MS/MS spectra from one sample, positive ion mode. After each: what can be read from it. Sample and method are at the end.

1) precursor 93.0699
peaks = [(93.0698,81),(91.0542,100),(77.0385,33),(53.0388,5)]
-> Assigned ions: 77.0385 C6H5+, 53.0388 C4H5+. Composition C7H9+; not identified further.

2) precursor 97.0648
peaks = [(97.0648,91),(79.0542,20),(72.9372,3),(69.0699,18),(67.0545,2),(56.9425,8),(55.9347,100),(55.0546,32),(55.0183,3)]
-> Losses from the precursor: H2O to 79.0542, CO to 69.0699, C2H2O to 55.0546. Fragment formulas: 79.0542 C6H7+, 69.0699 C5H9+, 55.0546 C4H7+. C6H9O+; most likely C6H8O as [M+H]+. No structure assigned.

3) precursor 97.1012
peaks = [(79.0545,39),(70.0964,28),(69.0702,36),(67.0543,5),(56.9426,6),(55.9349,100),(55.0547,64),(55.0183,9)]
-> Losses from the precursor: C2H4 to 69.0702, C3H6 to 55.0547. Best ion formula, uncertain: C7H13+. The call may need more than this one scan.

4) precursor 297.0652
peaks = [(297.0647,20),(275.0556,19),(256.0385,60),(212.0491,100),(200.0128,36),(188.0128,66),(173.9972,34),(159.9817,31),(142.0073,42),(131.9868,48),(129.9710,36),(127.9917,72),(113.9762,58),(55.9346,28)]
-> Likely iron adduct ion: FeC12H19NO4+. Confidence 0.77.

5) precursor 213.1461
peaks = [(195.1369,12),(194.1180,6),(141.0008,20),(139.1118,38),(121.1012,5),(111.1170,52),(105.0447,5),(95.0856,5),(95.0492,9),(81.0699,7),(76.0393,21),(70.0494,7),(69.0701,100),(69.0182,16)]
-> Losses from the precursor: H2O to 195.1369. Fragments with one fitting formula: 139.1118 C9H15O+.

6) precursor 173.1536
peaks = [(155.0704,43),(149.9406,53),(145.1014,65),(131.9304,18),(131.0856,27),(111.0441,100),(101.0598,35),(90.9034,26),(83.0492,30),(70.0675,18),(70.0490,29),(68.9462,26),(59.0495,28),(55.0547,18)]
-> Fragments: 101.0598 C5H9O2+, 83.0492 C5H7O+. C10H21O2+; most likely C10H20O2 as [M+H]+. No structure assigned.

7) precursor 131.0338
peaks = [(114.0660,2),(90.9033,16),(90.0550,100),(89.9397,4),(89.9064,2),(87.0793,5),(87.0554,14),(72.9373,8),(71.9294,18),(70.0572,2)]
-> Best ion formula, uncertain: C5H7O4+. Much of the strong signal is not assigned to this ion.

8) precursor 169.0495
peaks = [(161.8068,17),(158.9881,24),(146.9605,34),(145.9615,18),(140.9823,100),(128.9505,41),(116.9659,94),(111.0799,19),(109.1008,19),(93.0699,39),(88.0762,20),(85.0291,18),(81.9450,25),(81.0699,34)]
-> Fragments with one fitting formula: 93.0699 C7H9+, 85.0291 C4H5O2+, 81.0699 C6H9+.

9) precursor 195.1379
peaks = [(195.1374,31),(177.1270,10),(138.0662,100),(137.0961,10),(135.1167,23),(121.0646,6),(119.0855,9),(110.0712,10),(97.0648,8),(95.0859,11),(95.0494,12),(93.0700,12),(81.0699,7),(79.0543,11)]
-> Losses from the precursor: H2O to 177.1270, C2H4O2 to 135.1167. Main product ions: 135.1167 C10H15+, 95.0859 C7H11+, 95.0494 C6H7O+, 93.0700 C7H9+. Composition C12H19O2+; not identified further.

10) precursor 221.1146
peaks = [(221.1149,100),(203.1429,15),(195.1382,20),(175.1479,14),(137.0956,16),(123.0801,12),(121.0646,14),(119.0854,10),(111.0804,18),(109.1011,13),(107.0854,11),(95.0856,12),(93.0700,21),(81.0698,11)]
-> Best ion formula, uncertain: C11H18NaO3+. The call may need more than this one scan. Confidence 0.76.

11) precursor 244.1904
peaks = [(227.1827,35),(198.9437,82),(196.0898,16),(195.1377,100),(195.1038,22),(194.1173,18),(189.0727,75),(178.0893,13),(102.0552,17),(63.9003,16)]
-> [M+NH4]+ of C13H22O3; best candidate, uncertain: Methyl dihydrojasmonate, CCCCCC1C(=O)CCC1CC(=O)OC. Much of the strong signal is not assigned to this ion.

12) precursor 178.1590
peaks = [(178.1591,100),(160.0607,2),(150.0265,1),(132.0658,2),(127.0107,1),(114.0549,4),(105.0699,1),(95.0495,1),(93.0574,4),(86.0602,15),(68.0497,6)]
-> Fragments with one fitting formula: 105.0699 C8H9+, 68.0497 C4H6N+.

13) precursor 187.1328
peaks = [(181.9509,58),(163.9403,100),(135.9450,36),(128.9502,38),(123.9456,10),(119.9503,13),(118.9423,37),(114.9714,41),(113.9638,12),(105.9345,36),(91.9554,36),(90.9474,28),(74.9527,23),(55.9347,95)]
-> Likely inorganic or metal-containing ion. Confidence 0.80.

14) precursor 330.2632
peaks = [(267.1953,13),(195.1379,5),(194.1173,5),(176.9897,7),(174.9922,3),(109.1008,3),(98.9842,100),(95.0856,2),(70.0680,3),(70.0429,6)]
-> Best ion formula, uncertain: C18H36NO4+. The call may need more than this one scan. Much of the strong signal is not assigned to this ion.

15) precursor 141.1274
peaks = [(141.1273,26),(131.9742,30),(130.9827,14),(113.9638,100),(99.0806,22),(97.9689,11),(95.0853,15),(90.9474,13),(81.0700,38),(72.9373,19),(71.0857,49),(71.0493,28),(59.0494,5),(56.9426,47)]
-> Losses from the precursor: C3H6 to 99.0806, C2H6O to 95.0853. Fragments: 81.0700 C6H9+, 71.0857 C5H11+, 71.0493 C4H7O+. C9H17O+; most likely C9H16O as [M+H]+. No structure assigned. Much of the strong signal is not assigned to this ion.
